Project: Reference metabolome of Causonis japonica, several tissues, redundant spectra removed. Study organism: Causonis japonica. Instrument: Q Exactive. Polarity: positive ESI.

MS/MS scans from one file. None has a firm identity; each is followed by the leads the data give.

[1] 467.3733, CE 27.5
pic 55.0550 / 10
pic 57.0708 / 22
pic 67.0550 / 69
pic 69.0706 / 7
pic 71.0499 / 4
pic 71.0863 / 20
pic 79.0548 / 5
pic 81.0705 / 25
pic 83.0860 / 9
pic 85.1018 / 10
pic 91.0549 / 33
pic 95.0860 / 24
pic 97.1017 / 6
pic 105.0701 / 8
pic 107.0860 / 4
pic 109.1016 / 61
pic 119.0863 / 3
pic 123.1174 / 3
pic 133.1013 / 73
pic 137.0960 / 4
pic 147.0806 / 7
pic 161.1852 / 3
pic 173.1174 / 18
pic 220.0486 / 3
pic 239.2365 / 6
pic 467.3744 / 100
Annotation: Tentative composition C28H51O5+.
Annotated peaks: 467.3744 C28H51O5+ precursor; 173.1174 C9H17O3+; 147.0806 C10H11O+; 137.0960 C9H13O+; 133.1013 C10H13+; 123.1174 C9H15+; 119.0863 C9H11+; 109.1016 C8H13+; 107.0860 C8H11+; 105.0701 C8H9+; 97.1017 C7H13+; 95.0860 C7H11+; 91.0549 C7H7+; 85.1018 C6H13+; 83.0860 C6H11+; 81.0705 C6H9+; 79.0548 C6H7+; 71.0863 C5H11+; 71.0499 C4H7O+; 69.0706 C5H9+; 67.0550 C5H7+; 57.0708 C4H9+; 55.0550 C4H7+

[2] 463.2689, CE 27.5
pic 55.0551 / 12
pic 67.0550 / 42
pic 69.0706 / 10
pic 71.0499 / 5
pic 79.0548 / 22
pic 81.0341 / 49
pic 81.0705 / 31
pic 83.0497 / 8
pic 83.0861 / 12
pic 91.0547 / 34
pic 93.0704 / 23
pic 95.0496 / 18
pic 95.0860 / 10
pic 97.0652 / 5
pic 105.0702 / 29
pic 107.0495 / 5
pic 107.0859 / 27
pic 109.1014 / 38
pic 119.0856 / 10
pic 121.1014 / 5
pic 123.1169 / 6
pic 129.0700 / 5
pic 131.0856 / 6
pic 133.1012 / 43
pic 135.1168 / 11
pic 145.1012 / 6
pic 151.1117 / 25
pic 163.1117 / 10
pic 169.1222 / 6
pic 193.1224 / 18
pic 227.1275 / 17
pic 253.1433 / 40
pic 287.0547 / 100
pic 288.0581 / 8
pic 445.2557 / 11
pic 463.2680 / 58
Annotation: Composition C26H39O7+; not identified further.
Annotated peaks: 463.2680 C26H39O7+ precursor; 253.1433 C14H21O4+; 227.1275 C12H19O4+; 193.1224 C12H17O2+; 169.1222 C10H17O2+; 163.1117 C11H15O+; 151.1117 C10H15O+; 145.1012 C11H13+; 135.1168 C10H15+; 133.1012 C10H13+; 131.0856 C10H11+; 129.0700 C10H9+; 123.1169 C9H15+; 121.1014 C9H13+; 119.0856 C9H11+; 109.1014 C8H13+; 107.0859 C8H11+; 107.0495 C7H7O+; 105.0702 C8H9+; 97.0652 C6H9O+; 95.0860 C7H11+; 95.0496 C6H7O+; 93.0704 C7H9+; 91.0547 C7H7+; 83.0861 C6H11+; 83.0497 C5H7O+; 81.0705 C6H9+; 81.0341 C5H5O+; 79.0548 C6H7+; 71.0499 C4H7O+; 69.0706 C5H9+; 67.0550 C5H7+; 55.0551 C4H7+

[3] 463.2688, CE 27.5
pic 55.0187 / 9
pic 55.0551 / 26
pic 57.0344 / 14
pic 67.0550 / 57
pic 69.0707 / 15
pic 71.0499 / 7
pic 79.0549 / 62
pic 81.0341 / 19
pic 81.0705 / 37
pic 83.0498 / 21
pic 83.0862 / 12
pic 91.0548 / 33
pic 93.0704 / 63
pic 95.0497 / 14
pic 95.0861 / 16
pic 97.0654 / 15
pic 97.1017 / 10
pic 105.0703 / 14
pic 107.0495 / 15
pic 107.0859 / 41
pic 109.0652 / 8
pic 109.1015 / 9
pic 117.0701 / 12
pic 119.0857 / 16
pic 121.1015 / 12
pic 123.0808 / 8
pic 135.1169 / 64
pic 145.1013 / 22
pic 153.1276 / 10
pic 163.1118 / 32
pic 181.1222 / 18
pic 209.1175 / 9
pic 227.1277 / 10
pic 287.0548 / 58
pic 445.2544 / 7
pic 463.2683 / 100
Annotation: Formula candidates: C26H39O7+ (score 0.90, explains 85%). Top candidate: [M+H]+ of C26H38O7. Assuming C26H39O7+: fragments: 227.1277 C12H19O4+, 209.1175 C12H17O3+, 181.1222 C11H17O2+, 163.1118 C11H15O+, 153.1276 C10H17O+, 145.1013 C11H13+, 135.1169 C10H15+, 123.0808 C8H11O+, 121.1015 C9H13+, 119.0857 C9H11+, 117.0701 C9H9+, 109.1015 C8H13+, 109.0652 C7H9O+, 107.0859 C8H11+, 107.0495 C7H7O+, 105.0703 C8H9+, 97.1017 C7H13+, 97.0654 C6H9O+, 95.0861 C7H11+, 95.0497 C6H7O+, 93.0704 C7H9+, 91.0548 C7H7+, 83.0862 C6H11+, 83.0498 C5H7O+, 81.0705 C6H9+, 81.0341 C5H5O+, 79.0549 C6H7+, 71.0499 C4H7O+, 69.0707 C5H9+, 67.0550 C5H7+, 57.0344 C3H5O+, 55.0551 C4H7+, 55.0187 C3H3O+. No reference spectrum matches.

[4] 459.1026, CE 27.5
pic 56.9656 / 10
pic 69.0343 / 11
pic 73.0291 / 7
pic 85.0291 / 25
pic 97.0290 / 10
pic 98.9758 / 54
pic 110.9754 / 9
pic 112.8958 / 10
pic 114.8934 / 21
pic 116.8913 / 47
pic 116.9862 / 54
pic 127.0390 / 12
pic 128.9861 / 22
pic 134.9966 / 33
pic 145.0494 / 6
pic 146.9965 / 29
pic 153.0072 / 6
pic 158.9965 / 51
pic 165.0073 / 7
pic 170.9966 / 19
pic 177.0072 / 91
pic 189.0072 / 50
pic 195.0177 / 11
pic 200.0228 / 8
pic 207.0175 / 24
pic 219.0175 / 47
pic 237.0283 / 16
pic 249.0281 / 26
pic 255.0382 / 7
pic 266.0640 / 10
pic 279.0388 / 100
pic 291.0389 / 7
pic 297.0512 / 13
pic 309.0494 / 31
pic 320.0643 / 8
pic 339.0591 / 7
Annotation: Precursor loses C6H10O5 to 297.0512, C6H12O6 to 279.0388, C12H20O10 to 134.9966. Fragments with one fitting formula: 127.0390 C6H7O3+, 97.0290 C5H5O2+, 85.0291 C4H5O2+, 73.0291 C3H5O2+. No confident formula. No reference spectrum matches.

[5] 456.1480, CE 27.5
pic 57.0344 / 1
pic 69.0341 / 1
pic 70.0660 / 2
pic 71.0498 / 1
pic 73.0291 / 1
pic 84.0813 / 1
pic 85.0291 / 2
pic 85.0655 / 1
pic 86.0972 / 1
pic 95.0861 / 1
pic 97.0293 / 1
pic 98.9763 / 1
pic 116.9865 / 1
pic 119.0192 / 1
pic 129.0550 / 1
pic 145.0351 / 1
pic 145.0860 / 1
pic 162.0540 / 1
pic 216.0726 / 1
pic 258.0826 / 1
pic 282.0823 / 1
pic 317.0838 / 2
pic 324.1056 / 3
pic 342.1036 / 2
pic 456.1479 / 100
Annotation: Tentative composition C18H27NNaO11+.
Annotated peaks: 456.1479 C18H27NNaO11+ precursor; 342.1036 C11H20NO11+; 324.1056 C13H19NNaO7+; 317.0838 C11H18NaO9+; 282.0823 C9H16NO9+; 258.0826 C7H16NO9+; 216.0726 C5H14NO8+; 145.0860 C7H13O3+; 129.0550 C6H9O3+; 97.0293 C5H5O2+; 95.0861 C7H11+; 86.0972 C5H12N+; 85.0655 C5H9O+; 85.0291 C4H5O2+; 84.0813 C5H10N+; 73.0291 C3H5O2+; 71.0498 C4H7O+; 70.0660 C4H8N+; 69.0341 C4H5O+; 57.0344 C3H5O+

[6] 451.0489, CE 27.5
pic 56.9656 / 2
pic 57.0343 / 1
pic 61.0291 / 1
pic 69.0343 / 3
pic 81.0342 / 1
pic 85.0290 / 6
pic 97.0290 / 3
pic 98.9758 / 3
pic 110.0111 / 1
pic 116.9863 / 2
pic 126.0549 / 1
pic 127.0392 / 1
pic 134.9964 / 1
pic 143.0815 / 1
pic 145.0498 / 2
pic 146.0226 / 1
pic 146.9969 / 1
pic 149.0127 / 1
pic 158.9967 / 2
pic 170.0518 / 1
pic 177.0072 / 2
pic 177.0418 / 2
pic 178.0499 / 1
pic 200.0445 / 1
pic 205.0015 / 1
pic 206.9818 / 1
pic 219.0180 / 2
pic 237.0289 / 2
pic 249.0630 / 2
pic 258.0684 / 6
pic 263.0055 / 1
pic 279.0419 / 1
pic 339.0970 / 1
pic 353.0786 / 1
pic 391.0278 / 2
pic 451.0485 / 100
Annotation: Precursor loses C2H4O2 to 391.0278. Fragments with one fitting formula: 145.0498 C6H9O4+, 143.0815 C6H11N2O2+, 127.0392 C6H7O3+, 126.0549 C6H8NO2+, 97.0290 C5H5O2+, 85.0290 C4H5O2+, 81.0342 C5H5O+, 69.0343 C4H5O+, 61.0291 C2H5O2+. No confident formula. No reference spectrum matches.

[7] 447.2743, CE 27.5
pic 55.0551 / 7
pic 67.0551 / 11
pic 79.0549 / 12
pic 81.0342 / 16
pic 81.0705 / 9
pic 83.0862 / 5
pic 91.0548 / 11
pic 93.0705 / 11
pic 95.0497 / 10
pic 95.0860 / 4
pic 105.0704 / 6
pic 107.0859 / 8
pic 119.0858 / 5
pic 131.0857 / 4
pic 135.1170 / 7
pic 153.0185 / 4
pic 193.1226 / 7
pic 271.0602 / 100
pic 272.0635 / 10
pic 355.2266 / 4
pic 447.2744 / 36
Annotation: Composition C26H39O6+; not identified further.

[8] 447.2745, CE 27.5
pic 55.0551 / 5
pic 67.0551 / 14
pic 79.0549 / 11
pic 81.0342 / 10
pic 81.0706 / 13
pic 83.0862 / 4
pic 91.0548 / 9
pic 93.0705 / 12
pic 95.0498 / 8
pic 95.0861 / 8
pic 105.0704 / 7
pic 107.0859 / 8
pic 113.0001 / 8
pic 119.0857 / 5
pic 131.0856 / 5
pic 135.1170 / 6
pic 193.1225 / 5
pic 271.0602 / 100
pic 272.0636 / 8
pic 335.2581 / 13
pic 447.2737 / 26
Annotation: Composition C26H39O6+; not identified further. Some main peaks are unassigned, so the spectrum may be mixed.

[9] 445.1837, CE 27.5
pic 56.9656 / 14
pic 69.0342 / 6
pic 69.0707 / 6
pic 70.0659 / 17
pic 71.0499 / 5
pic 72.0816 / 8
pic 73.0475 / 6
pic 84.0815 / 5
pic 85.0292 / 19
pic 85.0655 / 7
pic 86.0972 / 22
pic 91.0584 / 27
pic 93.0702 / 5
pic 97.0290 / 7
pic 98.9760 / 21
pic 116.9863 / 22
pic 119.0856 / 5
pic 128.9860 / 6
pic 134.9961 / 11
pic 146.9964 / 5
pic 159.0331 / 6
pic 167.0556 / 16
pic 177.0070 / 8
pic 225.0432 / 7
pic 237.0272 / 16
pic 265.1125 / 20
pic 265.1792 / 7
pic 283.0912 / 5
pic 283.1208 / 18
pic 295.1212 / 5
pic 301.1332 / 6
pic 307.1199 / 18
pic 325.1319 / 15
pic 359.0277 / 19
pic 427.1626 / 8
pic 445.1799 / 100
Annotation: Fragments with one fitting formula: 119.0856 C9H11+, 97.0290 C5H5O2+, 93.0702 C7H9+, 86.0972 C5H12N+, 85.0655 C5H9O+, 85.0292 C4H5O2+, 84.0815 C5H10N+, 71.0499 C4H7O+, 70.0659 C4H8N+, 69.0707 C5H9+, 69.0342 C4H5O+. Often a marker: 86.0972 (leucine or isoleucine immonium), 84.0815 (lysine or pipecolate immonium), 70.0659 (proline immonium); isomers are possible. No confident formula. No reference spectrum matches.

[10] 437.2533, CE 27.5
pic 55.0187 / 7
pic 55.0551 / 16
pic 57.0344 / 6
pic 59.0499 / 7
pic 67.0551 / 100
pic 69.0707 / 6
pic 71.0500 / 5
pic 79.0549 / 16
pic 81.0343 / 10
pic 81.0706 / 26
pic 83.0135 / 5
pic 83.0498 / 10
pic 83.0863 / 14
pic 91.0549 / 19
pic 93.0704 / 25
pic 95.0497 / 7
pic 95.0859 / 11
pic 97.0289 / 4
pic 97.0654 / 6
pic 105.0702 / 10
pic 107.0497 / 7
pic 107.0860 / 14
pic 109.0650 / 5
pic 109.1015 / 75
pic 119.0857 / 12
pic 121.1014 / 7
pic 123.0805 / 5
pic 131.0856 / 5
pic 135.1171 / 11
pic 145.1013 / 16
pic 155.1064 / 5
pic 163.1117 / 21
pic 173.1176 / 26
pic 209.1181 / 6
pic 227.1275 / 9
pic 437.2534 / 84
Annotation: Tentative composition C24H37O7+.
Annotated peaks: 437.2534 C24H37O7+ precursor; 227.1275 C12H19O4+; 209.1181 C12H17O3+; 173.1176 C9H17O3+; 163.1117 C11H15O+; 155.1064 C9H15O2+; 145.1013 C11H13+; 135.1171 C10H15+; 131.0856 C10H11+; 123.0805 C8H11O+; 121.1014 C9H13+; 119.0857 C9H11+; 109.1015 C8H13+; 109.0650 C7H9O+; 107.0860 C8H11+; 107.0497 C7H7O+; 105.0702 C8H9+; 97.0654 C6H9O+; 97.0289 C5H5O2+; 95.0859 C7H11+; 95.0497 C6H7O+; 93.0704 C7H9+; 91.0549 C7H7+; 83.0863 C6H11+; 83.0498 C5H7O+; 83.0135 C4H3O2+; 81.0706 C6H9+; 81.0343 C5H5O+; 79.0549 C6H7+; 71.0500 C4H7O+; 69.0707 C5H9+; 67.0551 C5H7+; 59.0499 C3H7O+; 57.0344 C3H5O+; 55.0551 C4H7+; 55.0187 C3H3O+

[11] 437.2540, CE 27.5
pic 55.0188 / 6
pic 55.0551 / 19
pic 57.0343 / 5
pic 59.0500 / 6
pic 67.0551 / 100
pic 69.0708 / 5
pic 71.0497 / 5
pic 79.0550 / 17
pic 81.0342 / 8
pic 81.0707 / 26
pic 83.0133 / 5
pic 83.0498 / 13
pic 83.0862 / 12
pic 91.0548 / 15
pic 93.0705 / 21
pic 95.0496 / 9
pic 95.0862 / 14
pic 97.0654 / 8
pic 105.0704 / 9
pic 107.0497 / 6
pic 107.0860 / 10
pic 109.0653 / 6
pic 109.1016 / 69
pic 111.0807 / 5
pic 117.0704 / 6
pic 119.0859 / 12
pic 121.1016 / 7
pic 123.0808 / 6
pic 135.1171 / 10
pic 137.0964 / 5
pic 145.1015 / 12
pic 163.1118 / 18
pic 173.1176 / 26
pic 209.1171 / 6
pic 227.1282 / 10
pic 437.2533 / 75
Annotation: Tentative composition C24H37O7+.
Annotated peaks: 437.2533 C24H37O7+ precursor; 227.1282 C12H19O4+; 209.1171 C12H17O3+; 173.1176 C9H17O3+; 163.1118 C11H15O+; 145.1015 C11H13+; 137.0964 C9H13O+; 135.1171 C10H15+; 123.0808 C8H11O+; 121.1016 C9H13+; 119.0859 C9H11+; 117.0704 C9H9+; 111.0807 C7H11O+; 109.1016 C8H13+; 109.0653 C7H9O+; 107.0860 C8H11+; 107.0497 C7H7O+; 105.0704 C8H9+; 97.0654 C6H9O+; 95.0862 C7H11+; 95.0496 C6H7O+; 93.0705 C7H9+; 91.0548 C7H7+; 83.0862 C6H11+; 83.0498 C5H7O+; 83.0133 C4H3O2+; 81.0707 C6H9+; 81.0342 C5H5O+; 79.0550 C6H7+; 71.0497 C4H7O+; 69.0708 C5H9+; 67.0551 C5H7+; 59.0500 C3H7O+; 57.0343 C3H5O+; 55.0551 C4H7+; 55.0188 C3H3O+

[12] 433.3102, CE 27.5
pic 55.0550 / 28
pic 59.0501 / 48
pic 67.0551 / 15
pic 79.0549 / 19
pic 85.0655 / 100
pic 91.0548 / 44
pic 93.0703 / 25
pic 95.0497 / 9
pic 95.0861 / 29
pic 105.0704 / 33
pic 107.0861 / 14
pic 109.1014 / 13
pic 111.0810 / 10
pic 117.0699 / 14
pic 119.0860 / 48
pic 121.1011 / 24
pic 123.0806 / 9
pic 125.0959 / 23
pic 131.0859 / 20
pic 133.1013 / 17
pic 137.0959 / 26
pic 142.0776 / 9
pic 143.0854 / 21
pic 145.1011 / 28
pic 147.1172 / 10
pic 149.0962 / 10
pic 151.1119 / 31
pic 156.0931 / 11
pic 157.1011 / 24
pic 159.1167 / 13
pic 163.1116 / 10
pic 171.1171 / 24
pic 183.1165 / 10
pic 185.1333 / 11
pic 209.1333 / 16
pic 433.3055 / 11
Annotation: Tentative composition C30H41O2+. Class: Prenol lipids.
Ranked candidates for C30H42O3 [M+H-H2O]+: CC(C=CC=C(C)C=CC1=C(C)CC(O)CC1(C)C)=CC=CC=C(C)C=CC(=O)C(C)(C)O: 0.06; CC(C=CC=C(C)C=CC12OC1(C)CC(O)CC2(C)C)=CC=CC=C(C)C=CC=C(C)CO (in silico): 0.05; other: 0.89
Annotated peaks: 209.1333 C16H17+; 185.1333 C14H17+; 183.1165 C14H15+; 171.1171 C13H15+; 163.1116 C11H15O+; 159.1167 C12H15+; 157.1011 C12H13+; 156.0931 C12H12+•; 151.1119 C10H15O+; 149.0962 C10H13O+; 147.1172 C11H15+; 145.1011 C11H13+; 143.0854 C11H11+; 137.0959 C9H13O+; 133.1013 C10H13+; 131.0859 C10H11+; 125.0959 C8H13O+; 123.0806 C8H11O+; 121.1011 C9H13+; 119.0860 C9H11+; 117.0699 C9H9+; 111.0810 C7H11O+; 109.1014 C8H13+; 107.0861 C8H11+; 105.0704 C8H9+; 95.0861 C7H11+; 95.0497 C6H7O+; 93.0703 C7H9+; 91.0548 C7H7+; 85.0655 C5H9O+; 79.0549 C6H7+; 67.0551 C5H7+; 59.0501 C3H7O+; 55.0550 C4H7+

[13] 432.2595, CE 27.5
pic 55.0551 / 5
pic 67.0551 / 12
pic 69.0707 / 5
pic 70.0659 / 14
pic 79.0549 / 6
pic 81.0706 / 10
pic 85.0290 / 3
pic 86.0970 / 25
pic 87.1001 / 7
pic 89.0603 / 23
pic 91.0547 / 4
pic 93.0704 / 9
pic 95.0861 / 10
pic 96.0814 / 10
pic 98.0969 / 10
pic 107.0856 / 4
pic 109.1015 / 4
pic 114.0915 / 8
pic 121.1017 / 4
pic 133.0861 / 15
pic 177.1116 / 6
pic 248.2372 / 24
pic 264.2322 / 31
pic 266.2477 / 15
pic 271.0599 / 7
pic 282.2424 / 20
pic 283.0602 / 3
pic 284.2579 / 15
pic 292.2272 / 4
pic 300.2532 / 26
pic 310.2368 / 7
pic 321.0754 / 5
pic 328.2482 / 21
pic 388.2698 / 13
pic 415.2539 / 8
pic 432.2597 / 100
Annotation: Tentative composition C21H38NO8+. The call may need more than this one scan.
Annotated peaks: 432.2597 C21H38NO8+ precursor; 388.2698 C20H38NO6+ (CO2 lost); 328.2482 C18H34NO4+; 300.2532 C17H34NO3+; 292.2272 C18H30NO2+; 282.2424 C17H32NO2+; 266.2477 C17H32NO+; 264.2322 C17H30NO+; 248.2372 C17H30N+; 177.1116 C8H17O4+; 133.0861 C6H13O3+; 121.1017 C9H13+; 109.1015 C8H13+; 107.0856 C8H11+; 95.0861 C7H11+; 93.0704 C7H9+; 91.0547 C7H7+; 89.0603 C4H9O2+; 85.0290 C4H5O2+; 81.0706 C6H9+; 79.0549 C6H7+; 69.0707 C5H9+; 67.0551 C5H7+; 55.0551 C4H7+

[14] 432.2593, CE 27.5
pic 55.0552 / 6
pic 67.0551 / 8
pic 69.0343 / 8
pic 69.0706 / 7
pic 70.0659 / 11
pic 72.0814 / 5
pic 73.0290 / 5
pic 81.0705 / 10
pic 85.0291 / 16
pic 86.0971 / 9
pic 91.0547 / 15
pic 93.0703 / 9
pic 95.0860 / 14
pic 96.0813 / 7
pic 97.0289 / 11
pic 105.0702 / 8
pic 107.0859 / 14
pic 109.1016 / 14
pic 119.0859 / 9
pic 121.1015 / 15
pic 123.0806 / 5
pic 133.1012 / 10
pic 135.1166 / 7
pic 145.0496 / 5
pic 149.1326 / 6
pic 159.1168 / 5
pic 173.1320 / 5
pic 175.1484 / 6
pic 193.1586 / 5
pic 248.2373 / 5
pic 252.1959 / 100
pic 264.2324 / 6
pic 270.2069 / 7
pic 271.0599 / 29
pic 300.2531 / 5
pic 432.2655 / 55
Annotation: Precursor loses C6H12O6 to 252.1959. Formula candidates: C21H38NO8+ (score 0.68, explains 89%). Assuming C21H38NO8+: fragment formulas: 300.2531 C17H34NO3+, 270.2069 C15H28NO3+, 264.2324 C17H30NO+, 252.1959 C15H26NO2+, 248.2373 C17H30N+, 193.1586 C13H21O+, 175.1484 C13H19+, 173.1320 C13H17+, 159.1168 C12H15+, 149.1326 C11H17+, 145.0496 C6H9O4+, 135.1166 C10H15+, 133.1012 C10H13+, 123.0806 C8H11O+, 121.1015 C9H13+, 119.0859 C9H11+, 109.1016 C8H13+, 107.0859 C8H11+, 105.0702 C8H9+, 97.0289 C5H5O2+, 95.0860 C7H11+, 93.0703 C7H9+, 91.0547 C7H7+, 85.0291 C4H5O2+, 81.0705 C6H9+, 73.0290 C3H5O2+, 69.0706 C5H9+, 69.0343 C4H5O+, 67.0551 C5H7+, 55.0552 C4H7+. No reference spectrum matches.

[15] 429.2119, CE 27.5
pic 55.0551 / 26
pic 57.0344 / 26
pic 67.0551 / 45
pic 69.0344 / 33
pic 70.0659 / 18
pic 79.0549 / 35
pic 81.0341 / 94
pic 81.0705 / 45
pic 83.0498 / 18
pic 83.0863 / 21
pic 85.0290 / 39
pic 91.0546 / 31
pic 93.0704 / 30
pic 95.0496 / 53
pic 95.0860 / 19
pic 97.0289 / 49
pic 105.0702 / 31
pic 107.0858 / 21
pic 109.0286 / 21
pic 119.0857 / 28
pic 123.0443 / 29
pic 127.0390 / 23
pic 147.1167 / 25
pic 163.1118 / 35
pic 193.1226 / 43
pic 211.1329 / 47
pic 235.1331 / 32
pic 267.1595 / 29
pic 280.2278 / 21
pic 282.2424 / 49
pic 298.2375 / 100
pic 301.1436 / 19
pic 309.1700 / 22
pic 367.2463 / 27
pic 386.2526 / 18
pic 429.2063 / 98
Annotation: Precursor loses C6H10O5 to 267.1595. Fragments with one fitting formula: 163.1118 C11H15O+, 147.1167 C11H15+, 127.0390 C6H7O3+, 123.0443 C7H7O2+, 119.0857 C9H11+, 109.0286 C6H5O2+, 107.0858 C8H11+, 105.0702 C8H9+, 97.0289 C5H5O2+, 95.0860 C7H11+, 95.0496 C6H7O+, 93.0704 C7H9+, 91.0546 C7H7+, 85.0290 C4H5O2+, 83.0863 C6H11+, 83.0498 C5H7O+, 81.0705 C6H9+, 81.0341 C5H5O+, 79.0549 C6H7+, 70.0659 C4H8N+. Often a marker: 91.0546 (benzyl or tropylium), 70.0659 (proline immonium); isomers are possible. No confident formula. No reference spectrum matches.

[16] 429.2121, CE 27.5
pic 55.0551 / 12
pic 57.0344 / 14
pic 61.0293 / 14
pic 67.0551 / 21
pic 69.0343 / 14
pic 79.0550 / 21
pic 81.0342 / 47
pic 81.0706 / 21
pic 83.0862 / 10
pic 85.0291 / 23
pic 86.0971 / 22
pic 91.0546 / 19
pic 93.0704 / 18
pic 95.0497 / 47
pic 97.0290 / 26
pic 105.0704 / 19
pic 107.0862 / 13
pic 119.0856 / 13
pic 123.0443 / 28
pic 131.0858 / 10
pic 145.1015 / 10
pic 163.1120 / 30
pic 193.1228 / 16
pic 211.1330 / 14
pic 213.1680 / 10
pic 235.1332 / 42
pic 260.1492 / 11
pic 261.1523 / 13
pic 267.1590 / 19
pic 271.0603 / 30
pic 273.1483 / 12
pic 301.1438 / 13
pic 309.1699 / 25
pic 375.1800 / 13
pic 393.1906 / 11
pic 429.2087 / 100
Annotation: Precursor loses C6H10O5 to 267.1590. Fragments with one fitting formula: 163.1120 C11H15O+, 145.1015 C11H13+, 131.0858 C10H11+, 123.0443 C7H7O2+, 119.0856 C9H11+, 107.0862 C8H11+, 105.0704 C8H9+, 97.0290 C5H5O2+, 95.0497 C6H7O+, 93.0704 C7H9+, 91.0546 C7H7+, 86.0971 C5H12N+, 85.0291 C4H5O2+, 83.0862 C6H11+, 81.0706 C6H9+, 81.0342 C5H5O+, 79.0550 C6H7+. Often a marker: 91.0546 (benzyl or tropylium), 86.0971 (leucine or isoleucine immonium); isomers are possible. No confident formula. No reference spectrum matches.
